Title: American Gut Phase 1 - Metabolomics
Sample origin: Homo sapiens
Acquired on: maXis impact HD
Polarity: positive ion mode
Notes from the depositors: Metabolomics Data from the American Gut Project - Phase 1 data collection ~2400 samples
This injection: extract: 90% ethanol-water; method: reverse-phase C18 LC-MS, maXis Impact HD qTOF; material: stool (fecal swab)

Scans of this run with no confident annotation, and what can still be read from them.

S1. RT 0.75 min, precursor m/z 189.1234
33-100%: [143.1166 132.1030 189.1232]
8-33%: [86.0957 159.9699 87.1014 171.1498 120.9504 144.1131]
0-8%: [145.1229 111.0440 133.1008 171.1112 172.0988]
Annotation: The ion is C8H17N2O3+. This scan alone may not settle the call.

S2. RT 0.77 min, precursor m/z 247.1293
33-100%: [247.1280 [C10H19N2O5+ (precursor)] 201.1234 [C9H17N2O3+ loss of CH2O2] 132.1010 [C6H14NO2+] 229.1179 [C10H17N2O4+ loss of H2O] 166.0871 [C9H12NO2+ loss of CH7NO3] 212.0914 [C10H14NO4+ loss of H2O + NH3] 187.1045 156.1070 86.0956 [C5H12N+]]
8-33%: [141.1032 [C7H13N2O+] 143.1185 [C7H15N2O+] 200.1396 183.1136 [C9H15N2O2+ loss of CH2O2 + H2O] 87.1004 157.1049 87.0545 [C3H7N2O+] 110.0190 148.1091 225.1232 240.1352 171.1081 201.0708]
Annotation: C10H19N2O5+; most likely C10H18N2O5 as [M+H]+. No structure assigned.
Ranked candidates for C10H18N2O5 [M+H]+: aspartylleucine, CC(C)CC(NC(=O)C(N)CC(=O)O)C(=O)O, p=0.45 | Asp-Ile, CCC(C)C(NC(=O)C(N)CC(=O)O)C(=O)O, p=0.13 | something else, p=0.42

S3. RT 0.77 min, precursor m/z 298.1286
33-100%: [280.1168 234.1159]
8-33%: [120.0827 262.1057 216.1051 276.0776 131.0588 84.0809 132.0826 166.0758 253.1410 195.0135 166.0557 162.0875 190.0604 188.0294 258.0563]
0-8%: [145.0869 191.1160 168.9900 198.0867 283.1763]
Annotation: The ion is C14H20NO6+. This scan alone may not settle the call.

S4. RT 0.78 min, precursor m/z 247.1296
33-100%: [201.1219 247.1278 [C10H19N2O5+ (precursor)] 187.1083 [C8H15N2O3+ loss of C2H4O2] 212.0883 132.1026 [C6H14NO2+] 229.1182 [C10H17N2O4+ loss of H2O] 86.0974 [C5H12N+]]
8-33%: [141.1021 [C7H13N2O+] 166.0851 143.1158 183.1132 [C9H15N2O2+ loss of CH2O2 + H2O] 171.1133 [C8H15N2O2+ loss of C2H4O3] 200.1360 98.0230 [C4H4NO2+] 127.0897 226.1249 232.1620 88.0385 [C3H6NO2+] 202.1373]
0-8%: [169.1041 213.0957 186.1066]
Annotation: C10H19N2O5+; most likely C10H18N2O5 as [M+H]+. No structure assigned. Likely class: Carboxylic acids and derivatives. This scan alone may not settle the call.
Ranked candidates for C10H18N2O5 [M+H]+: H-glu-val-oh, CC(C)C(NC(=O)C(N)CCC(=O)O)C(=O)O, p=0.45 | gamma-glutamylvaline, CC(C)C(NC(=O)CCC(N)C(=O)O)C(=O)O, p=0.03 | something else, p=0.52

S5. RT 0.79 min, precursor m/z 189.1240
33-100%: [143.1175 [C7H15N2O+ loss of CH2O2] 132.1014 [C6H14NO2+ loss of C2H3NO] 189.1231 [C8H17N2O3+ (precursor)] 86.0976]
0-8%: [144.1218 171.1119 [C8H15N2O2+ loss of H2O] 95.0495 [C6H7O+ loss of C2H10N2O2] 143.0906 156.1009 112.1105 130.0849 145.1181 182.9531]
Annotation: C8H17N2O3+; most likely C8H16N2O3 as [M+H]+. No structure assigned. This scan alone may not settle the call.
Ranked candidates for C8H16N2O3 [M+H]+: Gly-Ile, CCC(C)C(NC(=O)CN)C(=O)O, p=0.15 | something else, p=0.85

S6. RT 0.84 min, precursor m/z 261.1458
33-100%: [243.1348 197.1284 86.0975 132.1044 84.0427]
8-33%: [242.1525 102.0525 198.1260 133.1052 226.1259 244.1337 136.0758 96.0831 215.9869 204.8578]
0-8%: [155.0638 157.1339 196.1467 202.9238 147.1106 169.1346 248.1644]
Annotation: The ion is C11H21N2O5+. This scan alone may not settle the call.

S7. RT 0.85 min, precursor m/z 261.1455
33-100%: [243.1327 [C11H19N2O4+ loss of H2O] 197.1293 [C10H17N2O2+ loss of CH2O2 + H2O]]
8-33%: [132.1016 [C6H14NO2+] 84.0442 [C4H6NO+] 244.1375 86.0987 129.0652 [C5H9N2O2+] 242.1493 143.1170 [C7H15N2O+] 225.1223 [C11H17N2O3+ loss of 2 H2O]]
0-8%: [198.1342 194.1424 129.1048 102.0504 215.9835 218.9603 135.0699 124.0744 136.0813 219.0446 152.1101 199.9830]
Annotation: C11H21N2O5+; most likely C11H20N2O5 as [M+H]+. No structure assigned. This scan alone may not settle the call.
Ranked candidates for C11H20N2O5 [M+H]+: gamma-Glutamylleucine, CC(C)CC(NC(=O)CCC(N)C(=O)O)C(=O)O, p=0.30 | glutamylisoleucine, CCC(C)C(NC(=O)C(N)CCC(=O)O)C(=O)O, p=0.06 | something else, p=0.64

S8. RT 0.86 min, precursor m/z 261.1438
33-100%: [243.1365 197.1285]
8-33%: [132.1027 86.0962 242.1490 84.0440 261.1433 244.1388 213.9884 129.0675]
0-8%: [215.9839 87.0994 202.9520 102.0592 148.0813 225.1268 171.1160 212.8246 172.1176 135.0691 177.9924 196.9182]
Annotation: The ion is C11H21N2O5+. This scan alone may not settle the call.

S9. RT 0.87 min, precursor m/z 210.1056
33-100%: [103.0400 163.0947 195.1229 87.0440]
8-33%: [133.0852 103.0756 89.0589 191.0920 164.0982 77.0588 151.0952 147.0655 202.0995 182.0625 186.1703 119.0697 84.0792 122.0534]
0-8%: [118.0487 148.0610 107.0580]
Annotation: Unknown.

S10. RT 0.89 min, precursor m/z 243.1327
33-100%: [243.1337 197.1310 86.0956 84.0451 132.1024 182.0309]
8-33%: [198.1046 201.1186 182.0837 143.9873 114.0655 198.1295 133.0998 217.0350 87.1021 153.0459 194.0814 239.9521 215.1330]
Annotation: Best ion formula, uncertain: C11H19N2O4+. This scan alone may not settle the call.

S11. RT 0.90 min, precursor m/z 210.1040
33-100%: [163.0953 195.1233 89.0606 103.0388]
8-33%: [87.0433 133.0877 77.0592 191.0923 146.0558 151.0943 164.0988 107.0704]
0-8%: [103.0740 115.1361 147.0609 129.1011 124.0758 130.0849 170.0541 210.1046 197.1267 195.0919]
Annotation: Unassigned.

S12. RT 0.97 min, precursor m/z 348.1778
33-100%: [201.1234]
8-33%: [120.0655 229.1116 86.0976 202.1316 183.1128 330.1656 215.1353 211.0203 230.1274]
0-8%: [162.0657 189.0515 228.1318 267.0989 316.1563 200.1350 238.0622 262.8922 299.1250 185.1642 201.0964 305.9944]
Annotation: Fragments with one fitting formula: 120.0655 C4H10NO3+.

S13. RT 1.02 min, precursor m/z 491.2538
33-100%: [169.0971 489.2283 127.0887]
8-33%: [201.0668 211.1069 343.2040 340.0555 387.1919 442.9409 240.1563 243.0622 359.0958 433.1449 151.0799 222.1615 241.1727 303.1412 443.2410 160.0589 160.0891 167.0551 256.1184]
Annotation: Fragments with one fitting formula: 169.0971 C8H13N2O2+.

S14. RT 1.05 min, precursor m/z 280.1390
33-100%: [136.0761 [C8H10NO+] 116.0711 [C5H10NO2+]]
8-33%: [215.1395 280.1387 [C11H22NO7+ (precursor)]]
0-8%: [91.0556 137.0783 114.0535 120.0512 262.1116 147.0442 [C9H7O2+] 119.0455 115.0576 120.0839 121.0631 89.9448 150.0309 198.1152 182.0858 118.0879 103.1219 117.0743 254.9339]
Annotation: Best ion formula, uncertain: C11H22NO7+. The call may need more than this one scan.
Ranked candidates for C11H21NO7 [M+H]+: CC(C)C(NC(C=O)C(O)C(O)C(O)CO)C(=O)O, p=0.08 | N-(1-deoxy-fructopyranos-1-yl)-valine betaine, CC(C)C(NCC1(O)OCC(O)C(O)C1O)C(=O)O, p=0.06 | CC(C)C(NCC(=O)C(O)C(O)C(O)CO)C(=O)O, p=0.04 | something else, p=0.82

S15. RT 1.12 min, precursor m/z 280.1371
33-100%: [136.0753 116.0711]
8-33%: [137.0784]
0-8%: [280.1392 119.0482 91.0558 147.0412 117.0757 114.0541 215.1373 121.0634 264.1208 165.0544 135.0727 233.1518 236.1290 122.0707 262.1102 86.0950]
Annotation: Formula candidates: C15H22NO2S+ 0.11. Fragments with one fitting formula: 116.0711 C5H10NO2+.

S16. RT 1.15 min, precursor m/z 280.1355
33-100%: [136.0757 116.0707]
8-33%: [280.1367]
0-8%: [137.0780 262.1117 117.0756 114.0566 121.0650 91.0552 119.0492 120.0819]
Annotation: Formula candidates: C15H22NO2S+ 0.09. Fragments with one fitting formula: 136.0757 C8H10NO+, 121.0650 C8H9O+, 116.0707 C5H10NO2+. Possible markers: 136.0757 (tyrosine immonium).

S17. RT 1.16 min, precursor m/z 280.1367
33-100%: [116.0706 [C5H10NO2+] 136.0756 [C8H10NO+]]
8-33%: [137.0785 280.1349 [C15H22NO2S+ (precursor)] 119.0484 [C8H7O+] 147.0453]
0-8%: [262.1050 117.0749 199.0696 91.0541 213.1505 220.0991 118.9050 242.1501 118.0647 235.1473]
Annotation: Best ion formula, uncertain: C15H22NO2S+. This scan alone may not settle the call.

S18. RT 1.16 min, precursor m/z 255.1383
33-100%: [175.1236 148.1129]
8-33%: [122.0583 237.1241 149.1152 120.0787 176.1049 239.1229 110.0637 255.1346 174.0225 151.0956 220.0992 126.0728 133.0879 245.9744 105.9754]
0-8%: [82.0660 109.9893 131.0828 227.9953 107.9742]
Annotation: Fragments with one fitting formula: 148.1129 C10H14N+.

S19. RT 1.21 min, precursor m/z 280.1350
33-100%: [136.0756 [C8H10NO+] 116.0699 [C5H10NO2+]]
8-33%: [280.1371 [C15H22NO2S+ (precursor)] 137.0790]
0-8%: [119.0487 [C8H7O+] 117.0737 91.0549 [C7H7+] 262.1070 147.0438 114.0515 121.0636]
Annotation: Best ion formula, uncertain: C15H22NO2S+. This scan alone may not settle the call.

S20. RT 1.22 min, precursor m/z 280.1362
33-100%: [136.0758 [C8H10NO+] 116.0707 [C5H10NO2+]]
8-33%: [280.1387 [C15H22NO2S+ (precursor)] 137.0790]
0-8%: [119.0497 [C8H7O+] 117.0708 120.0804 262.1104]
Annotation: Best ion formula, uncertain: C15H22NO2S+. This scan alone may not settle the call.

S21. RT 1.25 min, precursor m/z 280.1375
33-100%: [136.0767 [C8H10NO+] 116.0705 [C5H10NO2+]]
8-33%: [137.0780 119.0490 [C8H7O+] 91.0532]
0-8%: [117.0740 114.0534 121.0617 263.1083 161.0855 147.0448 262.1058 280.1406 120.0815 143.0514]
Annotation: Best ion formula, uncertain: C15H22NO2S+. This scan alone may not settle the call.

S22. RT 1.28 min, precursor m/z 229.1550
33-100%: [229.1543 [C11H21N2O3+ (precursor)] 86.0974 [C5H12N+]]
8-33%: [116.0688 211.1074 84.0437 [C4H6NO+]]
0-8%: [183.1128 [C9H15N2O2+ loss of C2H6O] 163.9431 114.0905 [C6H12NO+] 162.0874 83.0852 [C6H11+] 138.0513 173.0023 87.0976 97.0234 113.9649 169.0749 212.1298 117.0721 118.9437 153.0920 [C9H13O2+ loss of C2H8N2O] 181.9454 186.9856]
Annotation: C11H21N2O3+; most likely C11H20N2O3 as [M+H]+. No structure assigned. Likely class: Carboxylic acids and derivatives. This scan alone may not settle the call.
Ranked candidates for C11H20N2O3 [M+H]+: H-Ile-Pro-OH, CCC(C)C(N)C(=O)N1CCCC1C(=O)O, p=0.17 | Leucylproline, CC(C)CC(N)C(=O)N1CCCC1C(=O)O, p=0.13 | something else, p=0.70
